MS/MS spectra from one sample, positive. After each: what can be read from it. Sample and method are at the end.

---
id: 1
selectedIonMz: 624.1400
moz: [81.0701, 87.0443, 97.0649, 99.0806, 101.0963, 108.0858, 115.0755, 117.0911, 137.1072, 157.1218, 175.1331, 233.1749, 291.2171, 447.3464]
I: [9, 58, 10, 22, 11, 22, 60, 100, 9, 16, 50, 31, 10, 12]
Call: Low-mass fragments fit 137.1072 C8H13N2+, 87.0443 C4H7O2+, 81.0701 C6H9+. Observed at 12.3 min.

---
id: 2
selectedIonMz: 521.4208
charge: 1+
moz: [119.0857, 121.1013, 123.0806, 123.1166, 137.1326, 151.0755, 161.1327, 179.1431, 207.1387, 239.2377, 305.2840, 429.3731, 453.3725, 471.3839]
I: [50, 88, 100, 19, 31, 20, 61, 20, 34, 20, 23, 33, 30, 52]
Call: Ion C32H57O5+, likely [M+H]+ of C32H56O5; structure open. Observed at 11.9 min.
Fragment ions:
- 119.0857 C9H11+
- 121.1013 C9H13+
- 123.0806 C8H11O+
- 123.1166 C9H15+
- 137.1326 C10H17+
- 151.0755 C9H11O2+
- 161.1327 C12H17+
- 179.1431 C12H19O+
- 207.1387 C13H19O2+
- 239.2377 C16H31O+
- 305.2840 C21H37O+
- 429.3731 C29H49O2+
- 453.3725 C31H49O2+
- 471.3839 C31H51O3+

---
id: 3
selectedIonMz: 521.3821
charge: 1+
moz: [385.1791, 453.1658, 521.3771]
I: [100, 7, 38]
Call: Ion formula C29H54NaO6+; adduct and structure open. Another ion of the same compound would help confirm this. Some main peaks are unassigned, so the spectrum may be mixed. Observed at 12.4 min.

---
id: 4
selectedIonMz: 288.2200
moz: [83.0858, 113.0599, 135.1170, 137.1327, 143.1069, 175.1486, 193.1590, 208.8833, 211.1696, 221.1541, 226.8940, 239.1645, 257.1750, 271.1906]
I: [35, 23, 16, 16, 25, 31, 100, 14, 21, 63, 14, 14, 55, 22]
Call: Low-mass fragments fit 137.1327 C10H17+, 83.0858 C6H11+. Observed at 13.2 min.

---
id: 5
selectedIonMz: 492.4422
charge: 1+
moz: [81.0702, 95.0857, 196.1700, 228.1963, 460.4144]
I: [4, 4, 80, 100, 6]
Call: Ion C31H58NO3+, likely [M+H]+ of C31H57NO3; structure open. Observed at 12.9 min.
Fragment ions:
- 81.0702 C6H9+
- 95.0857 C7H11+
- 196.1700 C12H22NO+
- 228.1963 C13H26NO2+
- 460.4144 C30H54NO2+

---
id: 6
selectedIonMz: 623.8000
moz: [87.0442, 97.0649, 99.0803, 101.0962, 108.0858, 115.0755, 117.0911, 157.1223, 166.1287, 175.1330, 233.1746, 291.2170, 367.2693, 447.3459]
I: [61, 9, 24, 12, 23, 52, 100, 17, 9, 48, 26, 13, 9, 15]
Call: Low-mass fragments fit 87.0442 C4H7O2+. Observed at 12.3 min.

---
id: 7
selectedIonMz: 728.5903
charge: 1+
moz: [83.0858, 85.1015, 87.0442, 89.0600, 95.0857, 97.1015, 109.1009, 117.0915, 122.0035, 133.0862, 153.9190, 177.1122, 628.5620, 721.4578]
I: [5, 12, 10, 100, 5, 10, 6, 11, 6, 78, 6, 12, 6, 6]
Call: [M+NH4]+ of C38H78O11; a weak lead is CCCCCCCCCCCCCCCCCCOCCOCCOCCOCCOCCOCCOCCOCCOCCOCCO or something close to it. Likely class: Organooxygen compounds. Observed at 12.5 min.
Fragment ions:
- 83.0858 C6H11+
- 85.1015 C6H13+
- 87.0442 C4H7O2+
- 95.0857 C7H11+
- 97.1015 C7H13+
- 109.1009 C8H13+
- 117.0915 C6H13O2+
Ranked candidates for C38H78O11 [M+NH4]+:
- CCCCCCCCCCCCCCCCCCOCCOCCOCCOCCOCCOCCOCCOCCOCCOCCO 51%
- other 49%

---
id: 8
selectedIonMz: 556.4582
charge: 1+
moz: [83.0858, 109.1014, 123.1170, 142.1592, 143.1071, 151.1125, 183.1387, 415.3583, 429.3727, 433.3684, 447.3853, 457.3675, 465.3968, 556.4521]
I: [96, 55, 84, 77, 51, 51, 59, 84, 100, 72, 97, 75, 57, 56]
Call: Precursor loses C3H9NO2 to 465.3968. Low-mass fragments fit 151.1125 C10H15O+, 142.1592 C9H20N+, 123.1170 C9H15+, 109.1014 C8H13+, 83.0858 C6H11+. Observed at 12.0 min.

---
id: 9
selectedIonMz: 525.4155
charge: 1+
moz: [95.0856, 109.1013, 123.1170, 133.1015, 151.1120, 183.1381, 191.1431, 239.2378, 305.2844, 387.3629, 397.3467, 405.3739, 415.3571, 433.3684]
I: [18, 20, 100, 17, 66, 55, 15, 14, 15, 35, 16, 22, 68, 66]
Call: Low-mass fragments fit 133.1015 C10H13+, 123.1170 C9H15+, 109.1013 C8H13+, 95.0856 C7H11+. Observed at 12.0 min.

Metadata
Source given for the study: environmental samples
MS platform: Q Exactive
Sample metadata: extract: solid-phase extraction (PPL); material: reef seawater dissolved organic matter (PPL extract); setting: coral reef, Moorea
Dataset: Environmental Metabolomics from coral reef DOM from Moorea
